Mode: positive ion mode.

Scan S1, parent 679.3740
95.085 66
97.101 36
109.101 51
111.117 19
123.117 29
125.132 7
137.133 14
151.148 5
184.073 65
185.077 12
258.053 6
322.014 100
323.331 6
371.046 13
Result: Fragments with one fitting formula: 151.148 C11H19+, 137.133 C10H17+, 125.132 C9H17+, 123.117 C9H15+, 111.117 C8H15+, 109.101 C8H13+, 97.101 C7H13+, 95.085 C7H11+. Retention time: 3312 s.

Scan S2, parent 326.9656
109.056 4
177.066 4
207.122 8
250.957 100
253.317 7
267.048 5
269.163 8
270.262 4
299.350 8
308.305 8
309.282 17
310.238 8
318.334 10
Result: Reads as inorganic or metal-containing ion. A better scan would help confirm this. Estimated probability 0.78. Retention time: 3316 s.

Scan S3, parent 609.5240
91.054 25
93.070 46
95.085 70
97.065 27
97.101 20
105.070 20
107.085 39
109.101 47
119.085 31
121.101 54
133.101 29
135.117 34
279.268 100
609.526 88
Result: Ranked ion formulas (unconfirmed): C41H69O3+ 0.90. The first would be C41H68O3 as [M+H]+. If C41H69O3+: fragments: 279.268 C19H35O+, 135.117 C10H15+, 133.101 C10H13+, 121.101 C9H13+, 119.085 C9H11+, 109.101 C8H13+, 107.085 C8H11+, 105.070 C8H9+, 97.101 C7H13+, 97.065 C6H9O+, 95.085 C7H11+, 93.070 C7H9+, 91.054 C7H7+. Retention time: 3357 s.

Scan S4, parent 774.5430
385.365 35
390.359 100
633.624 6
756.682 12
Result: Probably PE 40:6, C45H78NO8P, as [M+H-H2O]+. A better scan would help confirm this. Estimated probability 0.76. Retention time: 3305 s.
Fragment ions: 390.359 C22H48NO4+

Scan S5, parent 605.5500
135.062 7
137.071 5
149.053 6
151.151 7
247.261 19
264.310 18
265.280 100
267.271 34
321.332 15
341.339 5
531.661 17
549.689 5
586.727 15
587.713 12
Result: Ion formula C39H73O4+; adduct and structure open. A better scan would help confirm this. Some main peaks are unassigned, so the spectrum may be mixed. Retention time: 3230 s.

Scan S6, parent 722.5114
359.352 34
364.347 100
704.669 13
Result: Ion formula C41H73NO7P+; adduct and structure open. A better scan would help confirm this. Some main peaks are unassigned, so the spectrum may be mixed. Retention time: 3206 s.

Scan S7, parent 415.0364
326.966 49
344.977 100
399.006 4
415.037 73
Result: Reads as inorganic or metal-containing ion. Estimated probability 0.80. Retention time: 3314 s.

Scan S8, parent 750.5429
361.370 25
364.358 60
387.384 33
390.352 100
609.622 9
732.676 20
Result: Ion formula C43H77NO7P+; adduct and structure open. A better scan would help confirm this. Retention time: 3353 s.

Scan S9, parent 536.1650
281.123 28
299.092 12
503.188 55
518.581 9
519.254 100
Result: Reads as siloxane background ion. A better scan would help confirm this. Estimated probability 0.93. Retention time: 3310 s.

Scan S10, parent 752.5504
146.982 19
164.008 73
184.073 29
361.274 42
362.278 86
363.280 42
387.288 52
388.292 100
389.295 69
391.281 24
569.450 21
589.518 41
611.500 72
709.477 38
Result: Best ion formula, uncertain: C43H77NO7P+. The selected precursor is its M+2 isotope peak. Estimated probability 0.89. Retention time: 3351 s.

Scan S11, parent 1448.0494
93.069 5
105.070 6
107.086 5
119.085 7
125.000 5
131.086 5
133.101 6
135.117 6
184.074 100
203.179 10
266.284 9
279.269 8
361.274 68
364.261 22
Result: Tentatively the lipid PE O-36:5 (C41H74NO7P, [2M+H]+). This ion alone may not settle the call. Estimated probability 0.50. Retention time: 3335 s.
Fragment ions: 364.261 C18H39NO4P+ | 361.274 C23H37O3+ | 279.269 C19H35O+ | 266.284 C18H36N+ | 203.179 C15H23+ | 184.074 C5H15NO4P+ | 135.117 C10H15+ | 133.101 C10H13+ | 131.086 C10H11+ | 125.000 C2H6O4P+ | 119.085 C9H11+ | 107.086 C8H11+ | 105.070 C8H9+ | 93.069 C7H9+

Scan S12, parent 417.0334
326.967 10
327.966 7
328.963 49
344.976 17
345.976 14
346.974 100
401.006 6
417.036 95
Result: Reads as inorganic or metal-containing ion. Estimated probability 0.80. Retention time: 3319 s.

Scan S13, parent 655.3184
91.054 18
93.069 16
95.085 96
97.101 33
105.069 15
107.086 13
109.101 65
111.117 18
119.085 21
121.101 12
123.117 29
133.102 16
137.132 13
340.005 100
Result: Fragments with one fitting formula: 137.132 C10H17+, 133.102 C10H13+, 123.117 C9H15+, 121.101 C9H13+, 119.085 C9H11+, 111.117 C8H15+, 109.101 C8H13+, 107.086 C8H11+, 105.069 C8H9+, 97.101 C7H13+, 95.085 C7H11+, 93.069 C7H9+, 91.054 C7H7+. Often a marker: 91.054 (benzyl or tropylium); isomers are possible. Retention time: 3281 s.

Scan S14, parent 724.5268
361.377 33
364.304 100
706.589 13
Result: Ion formula C41H75NO7P+; adduct and structure open. A better scan would help confirm this. Retention time: 3326 s.

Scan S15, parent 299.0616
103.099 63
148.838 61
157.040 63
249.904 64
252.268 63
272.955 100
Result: Best ion formula, uncertain: C12H16N2O3PS+. A better scan would help confirm this. Retention time: 3319 s.

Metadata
Sample origin: Homo sapiens
MS platform: LTQ Orbitrap Velos
Preparation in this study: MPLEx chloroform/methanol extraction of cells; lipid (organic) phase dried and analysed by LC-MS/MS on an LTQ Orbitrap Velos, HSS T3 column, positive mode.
Treatment: mock infection (no virus)
Material: primary lung fibroblasts
Method: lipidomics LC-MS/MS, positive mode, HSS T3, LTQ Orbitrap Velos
Time: 48 h
Study: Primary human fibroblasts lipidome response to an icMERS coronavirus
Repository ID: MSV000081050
